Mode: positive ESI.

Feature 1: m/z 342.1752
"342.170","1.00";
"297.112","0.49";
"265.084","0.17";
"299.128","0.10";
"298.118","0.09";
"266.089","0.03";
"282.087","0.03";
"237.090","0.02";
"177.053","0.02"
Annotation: Best ion formula, uncertain: C20H24NO4+. Retention time: 217 s.
Annotated peaks: 237.090 = C16H13O2+ | 297.112 = C18H17O4+ loss of C2H7N | 299.128 = C18H19O4+ loss of C2H5N | 342.170 = precursor

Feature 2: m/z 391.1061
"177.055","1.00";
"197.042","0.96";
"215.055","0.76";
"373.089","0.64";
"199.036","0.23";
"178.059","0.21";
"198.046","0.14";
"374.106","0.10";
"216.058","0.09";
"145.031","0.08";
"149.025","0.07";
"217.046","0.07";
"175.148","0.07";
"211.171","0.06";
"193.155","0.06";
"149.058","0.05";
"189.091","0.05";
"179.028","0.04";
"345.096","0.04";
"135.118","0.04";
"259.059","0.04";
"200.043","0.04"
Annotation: Tentatively 3-O-Feruloylquinic acid, COc1cc(C=CC(=O)OC2CC(O)(C(=O)O)CC(O)C2O)ccc1O or a related isomer (C17H20O9, [M+Na]+). Retention time: 228 s.
Annotated peaks: 149.025 = C8H5O3+ | 149.058 = C7H10NaO2+ | 175.148 = C13H19+ | 177.055 = C10H9O3+ | 189.091 = C12H13O2+ | 197.042 = C7H10NaO5+ | 199.036 = C10H8NaO3+ | 217.046 = C10H10NaO4+ | 345.096 = C16H18NaO7+ loss of CH2O2 | 373.089 = C17H18NaO8+ loss of H2O

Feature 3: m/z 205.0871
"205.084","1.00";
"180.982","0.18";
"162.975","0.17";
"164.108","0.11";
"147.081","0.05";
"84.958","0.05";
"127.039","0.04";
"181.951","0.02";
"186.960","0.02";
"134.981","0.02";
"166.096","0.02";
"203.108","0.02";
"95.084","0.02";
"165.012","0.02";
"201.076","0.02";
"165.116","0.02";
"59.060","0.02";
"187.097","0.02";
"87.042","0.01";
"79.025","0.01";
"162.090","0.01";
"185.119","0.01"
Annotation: Neutral losses: C6H6 to 127.039. Retention time: 232 s.

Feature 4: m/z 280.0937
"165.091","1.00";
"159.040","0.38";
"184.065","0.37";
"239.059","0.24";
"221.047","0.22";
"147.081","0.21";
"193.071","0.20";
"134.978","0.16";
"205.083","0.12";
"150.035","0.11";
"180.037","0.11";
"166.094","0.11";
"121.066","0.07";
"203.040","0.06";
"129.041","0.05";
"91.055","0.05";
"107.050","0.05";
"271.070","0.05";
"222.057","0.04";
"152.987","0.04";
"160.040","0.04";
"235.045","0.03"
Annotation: Best ion formula, uncertain: C8H20NNaO6P+. This spectrum alone may not be enough to confirm it. Retention time: 234 s.

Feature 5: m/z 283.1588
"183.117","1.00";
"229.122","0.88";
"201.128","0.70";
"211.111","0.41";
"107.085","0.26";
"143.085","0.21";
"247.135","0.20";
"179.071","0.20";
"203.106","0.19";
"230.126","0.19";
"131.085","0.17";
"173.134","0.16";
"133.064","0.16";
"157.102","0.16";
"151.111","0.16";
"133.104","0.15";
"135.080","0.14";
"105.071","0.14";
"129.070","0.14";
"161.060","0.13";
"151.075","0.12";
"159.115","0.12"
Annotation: Neutral losses: 2 H2O to 247.135. Fragments with one fitting formula: 173.134 C13H17+, 105.071 C8H9+. Candidate ion formulas, none certain: C14H24N2O2P+ (87% of fragment height). Retention time: 205 s.

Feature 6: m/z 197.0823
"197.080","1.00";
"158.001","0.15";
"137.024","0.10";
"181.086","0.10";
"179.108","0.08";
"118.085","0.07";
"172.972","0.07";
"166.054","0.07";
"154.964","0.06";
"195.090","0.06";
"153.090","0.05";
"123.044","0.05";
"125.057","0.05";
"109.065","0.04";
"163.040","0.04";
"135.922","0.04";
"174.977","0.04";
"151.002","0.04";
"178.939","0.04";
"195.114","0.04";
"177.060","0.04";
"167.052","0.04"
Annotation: Ion C10H13O4+, likely [M+H]+ of C10H12O4; structure open. Retention time: 230 s.

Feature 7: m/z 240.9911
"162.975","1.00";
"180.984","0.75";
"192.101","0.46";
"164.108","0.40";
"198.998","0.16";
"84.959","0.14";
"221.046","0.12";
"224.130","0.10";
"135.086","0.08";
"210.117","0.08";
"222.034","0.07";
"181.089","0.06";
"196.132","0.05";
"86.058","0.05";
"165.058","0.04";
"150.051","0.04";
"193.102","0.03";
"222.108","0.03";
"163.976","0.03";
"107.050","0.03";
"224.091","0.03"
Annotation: Reads as inorganic or metal-containing ion. Retention time: 222 s.

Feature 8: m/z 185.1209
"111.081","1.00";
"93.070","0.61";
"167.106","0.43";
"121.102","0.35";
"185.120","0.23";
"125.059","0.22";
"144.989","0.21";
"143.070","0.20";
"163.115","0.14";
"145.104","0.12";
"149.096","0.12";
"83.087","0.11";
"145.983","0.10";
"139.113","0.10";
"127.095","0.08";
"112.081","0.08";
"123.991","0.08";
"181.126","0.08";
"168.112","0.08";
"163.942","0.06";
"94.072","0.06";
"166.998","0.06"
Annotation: Ion C10H17O3+, likely [M+H]+ of C10H16O3; structure open. Retention time: 239 s.
Annotated peaks: 93.070 = C7H9+ loss of C3H8O3 | 111.081 = C7H11O+ loss of C3H6O2 | 121.102 = C9H13+ loss of CH2O2 + H2O | 125.059 = C7H9O2+ loss of C3H8O | 139.113 = C9H15O+ loss of CH2O2 | 143.070 = C7H11O3+ loss of C3H6 | 149.096 = C10H13O+ loss of 2 H2O | 167.106 = C10H15O2+ loss of H2O | 185.120 = precursor

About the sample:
Mass spectrometer: Maxis II HD Bruker q-TOF
Sample: material: NIH natural products library plate 15; method: filtering window 4 Da
Project: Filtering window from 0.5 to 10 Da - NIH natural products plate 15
Tags: Spectral libraries, Filtering windows, NIH
Accession: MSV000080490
